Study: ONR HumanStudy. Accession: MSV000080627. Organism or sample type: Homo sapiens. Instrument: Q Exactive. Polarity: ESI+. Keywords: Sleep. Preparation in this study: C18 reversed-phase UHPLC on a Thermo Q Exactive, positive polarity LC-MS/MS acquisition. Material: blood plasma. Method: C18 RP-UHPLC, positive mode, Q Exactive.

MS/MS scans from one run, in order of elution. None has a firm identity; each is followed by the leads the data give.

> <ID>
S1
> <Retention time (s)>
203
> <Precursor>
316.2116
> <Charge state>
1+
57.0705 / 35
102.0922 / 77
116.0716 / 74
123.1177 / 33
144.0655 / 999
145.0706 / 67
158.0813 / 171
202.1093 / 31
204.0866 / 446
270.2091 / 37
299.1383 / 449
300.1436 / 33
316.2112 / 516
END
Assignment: The ion is C16H30NO5+. A better scan would help confirm this.
Peak formulas, by exact mass: 158.0813 C7H12NO3+; 204.0866 C8H14NO5+; 316.2112 precursor

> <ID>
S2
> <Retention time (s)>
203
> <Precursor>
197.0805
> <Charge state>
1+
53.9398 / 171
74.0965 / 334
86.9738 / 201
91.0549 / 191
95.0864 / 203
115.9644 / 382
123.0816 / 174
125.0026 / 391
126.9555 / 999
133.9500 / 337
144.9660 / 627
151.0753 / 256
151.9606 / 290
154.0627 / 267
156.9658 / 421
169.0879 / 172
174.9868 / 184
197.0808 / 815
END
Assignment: Reads as calcium adduct ion (CaC5H16N3ONa+).

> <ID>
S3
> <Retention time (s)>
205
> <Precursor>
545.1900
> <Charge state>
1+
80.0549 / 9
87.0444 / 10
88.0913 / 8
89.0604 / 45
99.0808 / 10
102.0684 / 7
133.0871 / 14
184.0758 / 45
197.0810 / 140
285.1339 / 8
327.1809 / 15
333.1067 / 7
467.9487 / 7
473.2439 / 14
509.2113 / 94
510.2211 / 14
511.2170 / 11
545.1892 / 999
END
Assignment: Precursor loses HCl to 509.2113. Low-mass fragments fit 99.0808 C6H11O+, 89.0604 C4H9O2+, 87.0444 C4H7O2+. Often a marker: 89.0604 (polyethylene glycol unit); isomers are possible.

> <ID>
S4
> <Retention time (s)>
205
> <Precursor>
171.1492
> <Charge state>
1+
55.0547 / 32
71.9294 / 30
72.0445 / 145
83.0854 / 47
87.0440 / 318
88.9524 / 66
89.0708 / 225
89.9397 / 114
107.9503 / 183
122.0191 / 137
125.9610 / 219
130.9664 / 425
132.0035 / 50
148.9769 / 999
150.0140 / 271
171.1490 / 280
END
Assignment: Ion formula probably C9H19N2O+. Much of the strong signal is not assigned to this ion.

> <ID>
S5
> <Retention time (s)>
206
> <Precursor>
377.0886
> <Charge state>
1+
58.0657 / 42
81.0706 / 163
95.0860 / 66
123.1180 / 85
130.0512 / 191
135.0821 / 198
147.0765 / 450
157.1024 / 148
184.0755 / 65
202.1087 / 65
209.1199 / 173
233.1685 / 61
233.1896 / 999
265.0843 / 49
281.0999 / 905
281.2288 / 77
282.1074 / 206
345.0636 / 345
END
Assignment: C14H18N4NaO5S+; most likely C14H18N4O5S as [M+Na]+. No structure assigned. Another ion of the same compound would help confirm this.
Peak formulas, by exact mass: 58.0657 C3H8N+; 81.0706 C6H9+; 95.0860 C7H11+; 147.0765 C5H11N2O3+; 281.0999 C13H14N4NaO2+ loss of CH4O3S; 345.0636 C13H14N4NaO4S+ loss of CH4O

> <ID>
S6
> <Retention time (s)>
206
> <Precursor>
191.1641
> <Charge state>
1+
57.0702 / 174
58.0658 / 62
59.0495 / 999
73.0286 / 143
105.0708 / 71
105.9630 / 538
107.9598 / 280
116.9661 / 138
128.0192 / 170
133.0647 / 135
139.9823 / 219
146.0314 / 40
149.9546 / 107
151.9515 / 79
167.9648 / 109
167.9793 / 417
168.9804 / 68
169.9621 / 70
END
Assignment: Ion formula probably C10H23O3+. Much of the strong signal is not assigned to this ion.

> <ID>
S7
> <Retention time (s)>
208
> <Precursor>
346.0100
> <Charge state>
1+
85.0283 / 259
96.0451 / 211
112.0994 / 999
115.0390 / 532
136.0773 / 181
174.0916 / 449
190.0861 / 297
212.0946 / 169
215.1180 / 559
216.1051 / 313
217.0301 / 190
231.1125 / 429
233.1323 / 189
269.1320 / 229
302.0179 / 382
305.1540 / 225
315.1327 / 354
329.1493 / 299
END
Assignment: Low-mass fragments fit 115.0390 C5H7O3+, 96.0451 C5H6NO+, 85.0283 C4H5O2+.

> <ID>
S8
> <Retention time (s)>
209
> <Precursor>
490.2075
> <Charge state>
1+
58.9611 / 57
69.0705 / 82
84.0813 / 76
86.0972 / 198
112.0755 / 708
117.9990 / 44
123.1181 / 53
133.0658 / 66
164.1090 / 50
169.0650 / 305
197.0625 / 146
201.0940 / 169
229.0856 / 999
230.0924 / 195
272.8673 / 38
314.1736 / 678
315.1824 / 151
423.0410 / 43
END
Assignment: C25H32NO9+; most likely C25H31NO9 as [M+H]+. No structure assigned. Likely class: Organooxygen compounds.
Peak formulas, by exact mass: 69.0705 C5H9+; 84.0813 C5H10N+; 86.0972 C5H12N+; 112.0755 C6H10NO+; 133.0658 C9H9O+; 169.0650 C12H9O+; 229.0856 C14H13O3+; 230.0924 C14H14O3+•; 314.1736 C19H24NO3+; 315.1824 C19H25NO3+•
Ranked candidates for C25H31NO9 [M+H]+: COc1cc(C=CC=CC=CC(=O)N2CCCCC2)ccc1OC1OC(C(=O)O)C(O)C(O)C1O (in silico): 15%; not listed: 85%

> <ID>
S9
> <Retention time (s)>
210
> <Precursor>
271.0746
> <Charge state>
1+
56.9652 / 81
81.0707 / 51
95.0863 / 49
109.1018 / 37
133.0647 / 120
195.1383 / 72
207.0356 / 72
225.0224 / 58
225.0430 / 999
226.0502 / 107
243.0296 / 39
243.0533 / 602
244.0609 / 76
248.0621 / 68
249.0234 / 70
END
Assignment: Likely siloxane background ion. A better scan would help confirm this.

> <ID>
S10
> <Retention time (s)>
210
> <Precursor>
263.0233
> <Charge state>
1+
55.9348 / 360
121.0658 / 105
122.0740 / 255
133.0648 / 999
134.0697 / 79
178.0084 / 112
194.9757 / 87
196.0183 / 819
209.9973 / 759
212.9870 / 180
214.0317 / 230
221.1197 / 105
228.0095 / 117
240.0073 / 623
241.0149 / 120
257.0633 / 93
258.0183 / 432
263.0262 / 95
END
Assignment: Unknown.

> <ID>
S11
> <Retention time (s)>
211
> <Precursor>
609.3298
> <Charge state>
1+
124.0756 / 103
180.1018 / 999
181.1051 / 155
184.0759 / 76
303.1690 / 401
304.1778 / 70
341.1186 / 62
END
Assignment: C33H45N4O7+; most likely C33H44N4O7 as [M+H]+. No structure assigned. Likely class: Tetrapyrroles and derivatives.
Peak formulas, by exact mass: 124.0756 C7H10NO+; 180.1018 C10H14NO2+; 184.0759 C12H10NO+; 303.1690 C17H23N2O3+
Ranked candidates for C33H44N4O7 [M+H]+: CCC1=C(C)C(Cc2[nH]c(Cc3[nH]c(CC4NC(=O)C(C)=C4CCO)c(C)c3CCC(=O)O)c(CCC(=O)O)c2C)NC1=O: 30%; CC=C1C(=O)NC(Cc2[nH]c(Cc3[nH]c(=CC4NC(=O)C(C)C4CC)c(=CO)c3CCC(=O)O)c(CCC(=O)O)c2C)C1C: 4%; CCC1C(=O)NC(Cc2[nH]c(Cc3[nH]c(C=C4NC(=O)C(C)C4CC)c(C)c3CCC(=O)O)c(CCC(=O)O)c2C)C1=CO: 4%; not listed: 62%

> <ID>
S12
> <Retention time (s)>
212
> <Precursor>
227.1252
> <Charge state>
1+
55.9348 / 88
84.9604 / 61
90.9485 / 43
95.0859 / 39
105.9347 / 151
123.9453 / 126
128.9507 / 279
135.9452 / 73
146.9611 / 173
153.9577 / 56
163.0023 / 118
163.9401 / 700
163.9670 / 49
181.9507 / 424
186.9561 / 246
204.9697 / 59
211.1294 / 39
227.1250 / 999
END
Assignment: Likely inorganic or metal-containing ion.

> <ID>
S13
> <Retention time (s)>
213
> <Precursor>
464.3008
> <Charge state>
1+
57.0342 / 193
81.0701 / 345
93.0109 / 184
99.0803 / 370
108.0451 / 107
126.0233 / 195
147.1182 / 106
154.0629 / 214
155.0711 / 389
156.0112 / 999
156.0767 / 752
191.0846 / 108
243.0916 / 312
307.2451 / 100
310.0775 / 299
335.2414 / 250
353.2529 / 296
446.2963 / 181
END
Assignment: Ion formula probably C26H42NO6+. A better scan would help confirm this.

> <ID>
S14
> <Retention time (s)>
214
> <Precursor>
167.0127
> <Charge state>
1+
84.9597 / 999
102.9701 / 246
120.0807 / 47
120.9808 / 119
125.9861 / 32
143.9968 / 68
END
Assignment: Likely inorganic or metal-containing ion.

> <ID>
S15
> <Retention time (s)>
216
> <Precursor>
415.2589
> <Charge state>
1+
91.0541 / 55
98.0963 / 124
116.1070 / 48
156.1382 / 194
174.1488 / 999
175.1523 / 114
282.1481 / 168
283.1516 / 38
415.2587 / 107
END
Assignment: Formula candidates: C24H35N2O4+ 0.64. The first would be C24H34N2O4 as [M+H]+. Under C24H35N2O4+: fragment formulas: 282.1481 C18H20NO2+, 174.1488 C9H20NO2+, 156.1382 C9H18NO+, 116.1070 C6H14NO+, 98.0963 C6H12N+, 91.0541 C7H7+.

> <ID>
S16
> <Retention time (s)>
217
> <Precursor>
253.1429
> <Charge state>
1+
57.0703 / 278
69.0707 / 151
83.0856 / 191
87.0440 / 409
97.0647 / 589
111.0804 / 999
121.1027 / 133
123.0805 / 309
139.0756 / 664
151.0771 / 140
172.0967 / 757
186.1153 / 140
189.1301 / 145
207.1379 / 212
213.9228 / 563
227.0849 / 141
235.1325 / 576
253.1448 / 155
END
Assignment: C14H21O4+; most likely C14H20O4 as [M+H]+. No structure assigned.
Peak formulas, by exact mass: 57.0703 C4H9+; 69.0707 C5H9+; 83.0856 C6H11+; 87.0440 C4H7O2+; 97.0647 C6H9O+; 111.0804 C7H11O+; 123.0805 C8H11O+; 139.0756 C8H11O2+; 207.1379 C13H19O2+ loss of CH2O2; 235.1325 C14H19O3+ loss of H2O; 253.1448 precursor

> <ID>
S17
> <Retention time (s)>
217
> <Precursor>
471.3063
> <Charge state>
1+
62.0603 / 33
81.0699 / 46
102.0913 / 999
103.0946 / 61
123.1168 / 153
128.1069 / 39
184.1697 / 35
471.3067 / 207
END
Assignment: Ion formula probably C24H43N2O7+.
Peak formulas, by exact mass: 81.0699 C6H9+; 102.0913 C5H12NO+; 123.1168 C9H15+; 471.3067 precursor

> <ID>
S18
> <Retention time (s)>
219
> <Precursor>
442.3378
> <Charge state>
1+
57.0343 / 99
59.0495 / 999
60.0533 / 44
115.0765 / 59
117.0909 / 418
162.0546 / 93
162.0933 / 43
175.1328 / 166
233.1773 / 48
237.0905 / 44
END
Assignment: Likely PPG (7), CC(O)COC(C)COC(C)COC(C)COC(C)COC(C)COC(C)CO (C21H44O8, [M+NH4]+). Likely class: Organooxygen compounds.
Peak formulas, by exact mass: 57.0343 C3H5O+; 59.0495 C3H7O+; 117.0909 C6H13O2+; 175.1328 C9H19O3+
Ranked candidates for C21H44O8 [M+NH4]+: PPG (7), CC(O)COC(C)COC(C)COC(C)COC(C)COC(C)COC(C)CO: 84%; CC(O)COCC(C)OCC(C)OCC(C)OCC(C)OCC(C)OCC(C)O: 3%; not listed: 13%

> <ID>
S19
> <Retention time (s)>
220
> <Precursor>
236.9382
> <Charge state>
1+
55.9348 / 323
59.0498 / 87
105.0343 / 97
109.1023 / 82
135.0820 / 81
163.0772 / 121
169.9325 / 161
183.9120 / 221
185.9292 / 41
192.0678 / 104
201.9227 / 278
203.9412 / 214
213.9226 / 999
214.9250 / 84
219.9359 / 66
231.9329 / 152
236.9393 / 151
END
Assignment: Likely inorganic or metal-containing ion.

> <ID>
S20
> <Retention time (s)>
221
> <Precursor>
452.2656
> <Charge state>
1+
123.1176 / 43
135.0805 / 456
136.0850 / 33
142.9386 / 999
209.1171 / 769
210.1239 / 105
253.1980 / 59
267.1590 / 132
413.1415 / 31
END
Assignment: C24H38NO7+; most likely C24H34O7 as [M+NH4]+. No structure assigned. Likely class: Benzene and substituted derivatives. A better scan would help confirm this.
Peak formulas, by exact mass: 123.1176 C9H15+; 135.0805 C9H11O+; 209.1171 C12H17O3+; 210.1239 C12H18O3+•; 267.1590 C15H23O4+
Ranked candidates for C24H34O7 [M+NH4]+: CC(O)COCC(O)COc1ccc(C(C)(C)c2ccc(OCC(O)CO)cc2)cc1: 18%; CC(C)(c1ccc(OCC(O)CO)cc1)c1ccc(OCC(O)COCCCO)cc1 (in silico): 5%; not listed: 77%

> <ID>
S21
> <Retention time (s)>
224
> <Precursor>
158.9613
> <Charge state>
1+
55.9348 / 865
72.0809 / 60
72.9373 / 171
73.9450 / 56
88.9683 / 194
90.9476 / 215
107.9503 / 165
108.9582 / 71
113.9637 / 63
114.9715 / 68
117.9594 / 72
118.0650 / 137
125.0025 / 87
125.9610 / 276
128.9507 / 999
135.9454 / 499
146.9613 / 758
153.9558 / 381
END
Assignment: Likely inorganic or metal-containing ion.

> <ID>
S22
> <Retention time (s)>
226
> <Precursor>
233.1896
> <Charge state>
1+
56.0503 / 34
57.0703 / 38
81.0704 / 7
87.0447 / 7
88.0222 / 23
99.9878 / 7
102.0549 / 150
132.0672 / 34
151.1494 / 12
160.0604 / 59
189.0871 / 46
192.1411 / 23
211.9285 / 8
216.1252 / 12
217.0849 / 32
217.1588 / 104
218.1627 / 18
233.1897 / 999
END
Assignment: Ion formula probably C16H25O+. The call may need more than this one scan.

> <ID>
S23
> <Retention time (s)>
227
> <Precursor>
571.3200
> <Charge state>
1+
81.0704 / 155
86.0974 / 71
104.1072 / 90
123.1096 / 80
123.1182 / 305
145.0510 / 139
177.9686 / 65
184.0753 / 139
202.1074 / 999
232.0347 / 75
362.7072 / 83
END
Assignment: Low-mass fragments fit 104.1072 C5H14NO+, 81.0704 C6H9+.

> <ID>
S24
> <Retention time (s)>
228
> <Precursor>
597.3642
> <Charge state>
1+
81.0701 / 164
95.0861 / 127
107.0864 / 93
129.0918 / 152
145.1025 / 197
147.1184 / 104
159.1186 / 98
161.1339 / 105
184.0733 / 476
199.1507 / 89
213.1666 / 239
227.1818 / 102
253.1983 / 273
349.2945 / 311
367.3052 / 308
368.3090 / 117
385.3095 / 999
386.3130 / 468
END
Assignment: Low-mass fragments fit 129.0918 C7H13O2+, 107.0864 C8H11+, 95.0861 C7H11+, 81.0701 C6H9+.

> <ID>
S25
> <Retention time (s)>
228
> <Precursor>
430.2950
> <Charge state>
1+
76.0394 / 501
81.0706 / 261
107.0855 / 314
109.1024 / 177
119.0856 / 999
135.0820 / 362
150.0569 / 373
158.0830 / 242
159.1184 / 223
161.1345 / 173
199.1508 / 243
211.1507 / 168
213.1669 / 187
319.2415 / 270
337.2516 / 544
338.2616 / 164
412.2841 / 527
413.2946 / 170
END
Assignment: Likely glycocholic acid, CC(CCC(=O)NCC(=O)O)C1CCC2C3C(O)CC4CC(O)CCC4(C)C3CC(O)C12C or a close isomer (C26H43NO6, [M+H-2H2O]+). Likely class: Steroids and steroid derivatives.
Peak formulas, by exact mass: 76.0394 C2H6NO2+; 81.0706 C6H9+; 107.0855 C8H11+; 119.0856 C9H11+; 319.2415 C24H31+; 337.2516 C24H33O+ loss of C2H7NO3; 338.2616 C24H34O+•; 412.2841 C26H38NO3+ loss of H2O; 413.2946 C26H39NO3+•
Ranked candidates for C26H43NO6 [M+H-2H2O]+: glycocholic acid, CC(CCC(=O)NCC(=O)O)C1CCC2C3C(O)CC4CC(O)CCC4(C)C3CC(O)C12C: 28%; glycohyocholic acid, CC(CCC(=O)NCC(=O)O)C1CCC2C3C(O)C(O)C4CC(O)CCC4(C)C3CCC12C: 8%; CC(CCC(=O)NCC(=O)O)C1CCC2C3(O)CCC4CC(O)CCC4(C)C3CC(O)C12C: 6%; not listed: 58%
